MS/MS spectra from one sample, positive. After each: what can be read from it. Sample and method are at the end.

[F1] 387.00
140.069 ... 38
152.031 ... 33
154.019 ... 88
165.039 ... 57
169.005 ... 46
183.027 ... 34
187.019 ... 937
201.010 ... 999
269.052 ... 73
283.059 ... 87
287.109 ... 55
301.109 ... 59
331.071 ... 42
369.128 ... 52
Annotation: Likely inorganic or metal-containing ion. A better scan would help confirm this. (p = 0.78).

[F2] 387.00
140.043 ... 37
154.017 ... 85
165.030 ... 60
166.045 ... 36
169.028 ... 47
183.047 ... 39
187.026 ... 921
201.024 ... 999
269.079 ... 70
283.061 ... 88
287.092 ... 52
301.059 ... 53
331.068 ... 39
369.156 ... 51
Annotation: Likely inorganic or metal-containing ion. A better scan would help confirm this. (p = 0.78).

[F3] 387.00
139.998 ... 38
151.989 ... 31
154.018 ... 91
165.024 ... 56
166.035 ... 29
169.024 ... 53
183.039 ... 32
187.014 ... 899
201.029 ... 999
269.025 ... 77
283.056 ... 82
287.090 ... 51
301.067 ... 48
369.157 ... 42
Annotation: Likely inorganic or metal-containing ion. A better scan would help confirm this. (p = 0.78).

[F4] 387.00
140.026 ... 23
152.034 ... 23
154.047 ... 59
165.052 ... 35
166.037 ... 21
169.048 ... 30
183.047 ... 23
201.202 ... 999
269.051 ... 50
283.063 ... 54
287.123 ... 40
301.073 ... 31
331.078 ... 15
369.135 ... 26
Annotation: Likely inorganic or metal-containing ion. A better scan would help confirm this. (p = 0.78).

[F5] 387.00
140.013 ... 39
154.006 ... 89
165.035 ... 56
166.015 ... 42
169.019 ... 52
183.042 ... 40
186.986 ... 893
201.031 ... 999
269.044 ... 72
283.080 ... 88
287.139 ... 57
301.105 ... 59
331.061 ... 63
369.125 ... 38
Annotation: Likely inorganic or metal-containing ion. A better scan would help confirm this. (p = 0.78).

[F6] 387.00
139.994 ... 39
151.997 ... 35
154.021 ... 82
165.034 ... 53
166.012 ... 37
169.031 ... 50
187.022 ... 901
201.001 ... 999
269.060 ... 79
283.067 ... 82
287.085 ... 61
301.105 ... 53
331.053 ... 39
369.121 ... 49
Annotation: Likely inorganic or metal-containing ion. A better scan would help confirm this. (p = 0.78).

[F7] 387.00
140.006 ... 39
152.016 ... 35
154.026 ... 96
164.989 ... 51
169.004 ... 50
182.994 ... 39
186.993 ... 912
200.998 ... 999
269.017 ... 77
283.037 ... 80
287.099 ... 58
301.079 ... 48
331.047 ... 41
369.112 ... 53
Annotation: Likely inorganic or metal-containing ion. A better scan would help confirm this. (p = 0.78).

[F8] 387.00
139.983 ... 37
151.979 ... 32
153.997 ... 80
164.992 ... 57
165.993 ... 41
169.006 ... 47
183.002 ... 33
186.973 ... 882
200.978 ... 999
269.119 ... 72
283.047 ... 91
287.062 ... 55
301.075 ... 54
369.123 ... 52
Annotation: Likely inorganic or metal-containing ion. (p = 0.80).

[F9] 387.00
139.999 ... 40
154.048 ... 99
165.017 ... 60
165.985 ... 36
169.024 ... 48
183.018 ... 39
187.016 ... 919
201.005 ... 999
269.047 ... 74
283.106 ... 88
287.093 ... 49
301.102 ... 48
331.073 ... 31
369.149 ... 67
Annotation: Likely inorganic or metal-containing ion. A better scan would help confirm this. (p = 0.78).

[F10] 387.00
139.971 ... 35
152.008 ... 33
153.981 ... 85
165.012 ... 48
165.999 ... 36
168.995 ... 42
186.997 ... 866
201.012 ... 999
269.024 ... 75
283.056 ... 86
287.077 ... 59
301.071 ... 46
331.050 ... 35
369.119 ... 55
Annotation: Likely inorganic or metal-containing ion. A better scan would help confirm this. (p = 0.78).

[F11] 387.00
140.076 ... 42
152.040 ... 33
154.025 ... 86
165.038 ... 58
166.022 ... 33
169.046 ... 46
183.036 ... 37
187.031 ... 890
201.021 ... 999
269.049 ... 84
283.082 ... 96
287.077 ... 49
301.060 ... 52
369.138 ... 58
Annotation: Likely inorganic or metal-containing ion. A better scan would help confirm this. (p = 0.78).

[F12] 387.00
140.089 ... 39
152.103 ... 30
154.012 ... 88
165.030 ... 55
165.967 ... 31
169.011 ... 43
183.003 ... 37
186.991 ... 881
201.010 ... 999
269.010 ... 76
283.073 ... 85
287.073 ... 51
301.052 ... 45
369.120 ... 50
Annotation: Likely inorganic or metal-containing ion. A better scan would help confirm this. (p = 0.78).

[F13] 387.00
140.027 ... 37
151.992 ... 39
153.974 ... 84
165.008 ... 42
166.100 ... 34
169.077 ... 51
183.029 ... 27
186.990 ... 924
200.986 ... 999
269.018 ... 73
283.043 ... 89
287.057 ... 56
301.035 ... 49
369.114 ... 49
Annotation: Likely inorganic or metal-containing ion. A better scan would help confirm this. (p = 0.78).

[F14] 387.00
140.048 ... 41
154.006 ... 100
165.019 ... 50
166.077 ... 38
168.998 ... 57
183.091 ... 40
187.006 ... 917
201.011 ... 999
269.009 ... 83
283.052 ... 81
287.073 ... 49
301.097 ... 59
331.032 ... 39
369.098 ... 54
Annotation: Likely inorganic or metal-containing ion. A better scan would help confirm this. (p = 0.78).

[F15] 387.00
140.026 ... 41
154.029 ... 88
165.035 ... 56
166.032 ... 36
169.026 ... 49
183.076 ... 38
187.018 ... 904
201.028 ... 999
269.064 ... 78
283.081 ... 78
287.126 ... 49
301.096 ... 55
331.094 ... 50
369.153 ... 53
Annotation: Likely inorganic or metal-containing ion. A better scan would help confirm this. (p = 0.78).

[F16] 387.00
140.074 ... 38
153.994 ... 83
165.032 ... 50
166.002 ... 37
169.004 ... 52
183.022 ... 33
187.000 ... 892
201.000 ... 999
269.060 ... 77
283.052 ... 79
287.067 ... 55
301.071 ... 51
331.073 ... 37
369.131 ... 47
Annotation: Likely inorganic or metal-containing ion. A better scan would help confirm this. (p = 0.78).

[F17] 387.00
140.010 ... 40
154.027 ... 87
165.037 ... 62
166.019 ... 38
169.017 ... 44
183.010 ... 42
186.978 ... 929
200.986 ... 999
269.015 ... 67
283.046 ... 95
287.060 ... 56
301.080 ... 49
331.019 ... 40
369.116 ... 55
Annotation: Likely inorganic or metal-containing ion. A better scan would help confirm this. (p = 0.78).

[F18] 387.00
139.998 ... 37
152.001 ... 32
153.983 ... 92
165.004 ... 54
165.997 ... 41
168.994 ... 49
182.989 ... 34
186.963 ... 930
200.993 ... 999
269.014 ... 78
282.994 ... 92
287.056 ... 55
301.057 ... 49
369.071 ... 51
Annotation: Likely inorganic or metal-containing ion. A better scan would help confirm this. (p = 0.78).

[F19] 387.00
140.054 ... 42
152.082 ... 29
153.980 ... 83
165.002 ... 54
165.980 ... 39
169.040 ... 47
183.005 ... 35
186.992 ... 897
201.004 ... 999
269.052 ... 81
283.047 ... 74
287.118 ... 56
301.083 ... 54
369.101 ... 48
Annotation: Likely inorganic or metal-containing ion. A better scan would help confirm this. (p = 0.78).

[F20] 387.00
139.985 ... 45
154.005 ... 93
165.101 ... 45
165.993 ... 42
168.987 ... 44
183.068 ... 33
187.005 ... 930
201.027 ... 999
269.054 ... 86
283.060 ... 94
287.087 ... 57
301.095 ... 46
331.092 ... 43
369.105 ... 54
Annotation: Likely inorganic or metal-containing ion. A better scan would help confirm this. (p = 0.78).

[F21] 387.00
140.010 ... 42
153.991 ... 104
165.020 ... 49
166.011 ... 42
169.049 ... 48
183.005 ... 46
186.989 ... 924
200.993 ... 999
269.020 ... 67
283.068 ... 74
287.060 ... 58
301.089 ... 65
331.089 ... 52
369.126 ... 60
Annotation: Likely inorganic or metal-containing ion. A better scan would help confirm this. (p = 0.78).

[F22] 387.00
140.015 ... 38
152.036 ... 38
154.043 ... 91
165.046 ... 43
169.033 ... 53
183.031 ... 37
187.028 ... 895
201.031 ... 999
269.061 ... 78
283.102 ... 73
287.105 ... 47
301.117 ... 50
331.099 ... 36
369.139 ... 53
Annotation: Likely inorganic or metal-containing ion. A better scan would help confirm this. (p = 0.78).

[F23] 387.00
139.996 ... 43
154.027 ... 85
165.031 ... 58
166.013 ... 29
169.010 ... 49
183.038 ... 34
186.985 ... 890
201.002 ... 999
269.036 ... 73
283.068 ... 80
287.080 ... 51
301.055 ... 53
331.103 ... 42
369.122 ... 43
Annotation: Likely inorganic or metal-containing ion. A better scan would help confirm this. (p = 0.78).

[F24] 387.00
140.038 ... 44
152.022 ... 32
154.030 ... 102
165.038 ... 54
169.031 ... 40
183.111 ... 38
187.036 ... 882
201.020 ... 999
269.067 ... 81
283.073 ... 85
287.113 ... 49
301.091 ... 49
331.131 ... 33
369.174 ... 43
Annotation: Likely inorganic or metal-containing ion. A better scan would help confirm this. (p = 0.78).

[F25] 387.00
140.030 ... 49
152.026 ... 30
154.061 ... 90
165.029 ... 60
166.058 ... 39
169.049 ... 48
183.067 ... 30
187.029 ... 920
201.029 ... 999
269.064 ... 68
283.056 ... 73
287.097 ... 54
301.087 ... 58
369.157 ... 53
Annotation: Likely inorganic or metal-containing ion. A better scan would help confirm this. (p = 0.78).

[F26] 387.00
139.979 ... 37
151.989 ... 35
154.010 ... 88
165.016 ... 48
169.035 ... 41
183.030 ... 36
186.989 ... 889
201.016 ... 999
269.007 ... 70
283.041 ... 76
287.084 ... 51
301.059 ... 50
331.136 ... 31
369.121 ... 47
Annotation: Likely inorganic or metal-containing ion. A better scan would help confirm this. (p = 0.78).

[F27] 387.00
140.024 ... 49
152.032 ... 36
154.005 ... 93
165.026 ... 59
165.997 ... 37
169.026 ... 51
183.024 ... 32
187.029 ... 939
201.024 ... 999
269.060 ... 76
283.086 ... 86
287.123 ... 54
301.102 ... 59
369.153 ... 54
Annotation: Likely inorganic or metal-containing ion. A better scan would help confirm this. (p = 0.78).

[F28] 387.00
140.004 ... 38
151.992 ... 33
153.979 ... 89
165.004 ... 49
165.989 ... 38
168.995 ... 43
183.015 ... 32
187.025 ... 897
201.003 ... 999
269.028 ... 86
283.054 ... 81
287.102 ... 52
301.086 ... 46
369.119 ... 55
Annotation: Likely inorganic or metal-containing ion. A better scan would help confirm this. (p = 0.78).

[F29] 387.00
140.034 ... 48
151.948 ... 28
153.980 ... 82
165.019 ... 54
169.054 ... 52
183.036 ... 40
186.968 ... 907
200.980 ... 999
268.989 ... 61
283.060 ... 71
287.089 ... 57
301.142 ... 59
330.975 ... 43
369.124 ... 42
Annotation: Likely inorganic or metal-containing ion. A better scan would help confirm this. (p = 0.78).

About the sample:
Organism: Xenorhabdus nematophila
Instrument: LTQ Velos
Sample metadata: method: LTQ Velos LC-MS/MS
Project: desferrioxamine Xenorhabdus
MassIVE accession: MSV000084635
